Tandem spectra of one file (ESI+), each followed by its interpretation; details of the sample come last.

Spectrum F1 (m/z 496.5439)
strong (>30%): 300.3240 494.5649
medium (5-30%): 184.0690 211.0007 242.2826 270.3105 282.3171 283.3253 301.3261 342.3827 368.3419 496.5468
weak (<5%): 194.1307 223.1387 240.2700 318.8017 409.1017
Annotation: Ion formula C33H70NO+; adduct and structure open. A better scan would help confirm this. Some main peaks are unassigned, so the spectrum may be mixed. Retention 666 s.

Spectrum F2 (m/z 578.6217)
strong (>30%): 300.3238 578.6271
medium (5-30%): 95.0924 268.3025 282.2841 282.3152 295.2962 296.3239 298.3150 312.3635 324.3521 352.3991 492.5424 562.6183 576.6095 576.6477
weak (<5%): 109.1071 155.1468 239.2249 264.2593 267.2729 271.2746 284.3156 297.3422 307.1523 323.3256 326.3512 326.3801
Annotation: Best ion formula, uncertain: C39H80NO+. Retention 662 s.

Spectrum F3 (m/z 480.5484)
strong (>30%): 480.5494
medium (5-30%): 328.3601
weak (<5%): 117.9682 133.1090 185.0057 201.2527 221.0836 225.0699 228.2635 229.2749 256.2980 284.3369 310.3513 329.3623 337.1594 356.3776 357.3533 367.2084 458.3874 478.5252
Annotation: Best ion formula, uncertain: C33H70N+. A better scan would help confirm this. Retention 683 s.

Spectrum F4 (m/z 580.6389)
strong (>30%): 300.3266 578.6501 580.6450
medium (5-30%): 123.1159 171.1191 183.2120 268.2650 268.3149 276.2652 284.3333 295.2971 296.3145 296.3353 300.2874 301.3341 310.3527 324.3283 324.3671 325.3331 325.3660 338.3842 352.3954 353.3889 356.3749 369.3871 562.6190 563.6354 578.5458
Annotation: Best ion formula, uncertain: C39H82NO+. A better scan would help confirm this. Retention 673 s.

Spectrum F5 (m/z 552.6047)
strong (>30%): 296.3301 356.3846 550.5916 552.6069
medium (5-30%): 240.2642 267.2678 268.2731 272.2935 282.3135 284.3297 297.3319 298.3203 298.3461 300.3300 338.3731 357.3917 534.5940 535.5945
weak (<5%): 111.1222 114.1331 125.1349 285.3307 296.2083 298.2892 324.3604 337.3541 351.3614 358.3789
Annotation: Ion formula C37H78NO+; adduct and structure open. A better scan would help confirm this. Retention 655 s.

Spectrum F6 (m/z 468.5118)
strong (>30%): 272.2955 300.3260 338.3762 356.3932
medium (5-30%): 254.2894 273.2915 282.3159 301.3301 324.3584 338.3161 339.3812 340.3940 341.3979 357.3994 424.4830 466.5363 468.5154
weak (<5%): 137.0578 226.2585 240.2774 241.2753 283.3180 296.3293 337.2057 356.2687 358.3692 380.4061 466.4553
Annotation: Ion formula C31H66NO+; adduct and structure open. A better scan would help confirm this. Retention 637 s.

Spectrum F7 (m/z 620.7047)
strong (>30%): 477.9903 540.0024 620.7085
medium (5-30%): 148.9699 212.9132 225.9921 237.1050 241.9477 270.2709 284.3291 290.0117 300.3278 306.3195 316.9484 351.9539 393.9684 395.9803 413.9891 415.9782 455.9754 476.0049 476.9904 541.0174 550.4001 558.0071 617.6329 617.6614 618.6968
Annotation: Likely inorganic or metal-containing ion. A better scan would help confirm this. Retention 662 s.

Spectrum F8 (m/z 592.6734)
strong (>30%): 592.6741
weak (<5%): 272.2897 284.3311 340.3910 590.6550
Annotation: Ion formula C41H86N+; adduct and structure open. A better scan would help confirm this. Retention 680 s.

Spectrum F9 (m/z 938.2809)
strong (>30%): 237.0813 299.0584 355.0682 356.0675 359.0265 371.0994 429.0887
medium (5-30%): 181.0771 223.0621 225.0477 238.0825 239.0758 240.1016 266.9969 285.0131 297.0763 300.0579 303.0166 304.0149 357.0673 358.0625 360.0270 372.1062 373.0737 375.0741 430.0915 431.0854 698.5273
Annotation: Likely siloxane background ion. Retention 651 s.

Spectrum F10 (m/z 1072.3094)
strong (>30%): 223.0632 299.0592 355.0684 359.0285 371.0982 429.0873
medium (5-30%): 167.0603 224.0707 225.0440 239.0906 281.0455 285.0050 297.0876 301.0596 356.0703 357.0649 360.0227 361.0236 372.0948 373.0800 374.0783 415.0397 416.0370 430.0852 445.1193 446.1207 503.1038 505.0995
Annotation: Likely siloxane background ion. Retention 658 s.

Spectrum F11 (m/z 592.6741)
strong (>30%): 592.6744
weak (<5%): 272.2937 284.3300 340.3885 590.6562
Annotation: Ion formula C41H86N+; adduct and structure open. A better scan would help confirm this. Retention 646 s.

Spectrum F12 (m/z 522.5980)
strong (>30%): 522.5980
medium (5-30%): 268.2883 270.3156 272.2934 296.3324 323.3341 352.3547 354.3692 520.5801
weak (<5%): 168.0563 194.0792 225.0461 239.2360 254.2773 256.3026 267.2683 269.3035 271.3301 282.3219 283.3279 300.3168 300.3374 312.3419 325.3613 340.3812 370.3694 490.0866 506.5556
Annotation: Best ion formula, uncertain: C36H76N+. Retention 640 s.

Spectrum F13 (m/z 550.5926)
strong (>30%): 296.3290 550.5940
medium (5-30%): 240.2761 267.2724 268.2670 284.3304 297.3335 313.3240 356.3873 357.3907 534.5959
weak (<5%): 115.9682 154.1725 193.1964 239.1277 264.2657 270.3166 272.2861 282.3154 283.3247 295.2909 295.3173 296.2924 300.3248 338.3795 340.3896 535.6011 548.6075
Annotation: Best ion formula, uncertain: C37H76NO+. A better scan would help confirm this. Retention 654 s.

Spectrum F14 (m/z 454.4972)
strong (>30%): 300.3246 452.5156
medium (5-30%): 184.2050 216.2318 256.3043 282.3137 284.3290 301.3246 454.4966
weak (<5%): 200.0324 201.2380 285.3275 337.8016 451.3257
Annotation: Ion formula C30H64NO+; adduct and structure open. A better scan would help confirm this. Retention 651 s.

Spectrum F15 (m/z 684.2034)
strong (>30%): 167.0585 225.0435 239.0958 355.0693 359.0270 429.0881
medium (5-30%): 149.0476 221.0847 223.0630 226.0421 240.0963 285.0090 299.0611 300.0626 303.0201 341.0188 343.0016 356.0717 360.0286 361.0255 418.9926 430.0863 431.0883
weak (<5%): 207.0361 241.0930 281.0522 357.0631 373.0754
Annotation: Likely siloxane background ion. Retention 636 s.

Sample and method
Acquired on: maXis
Run type: blank
Dataset: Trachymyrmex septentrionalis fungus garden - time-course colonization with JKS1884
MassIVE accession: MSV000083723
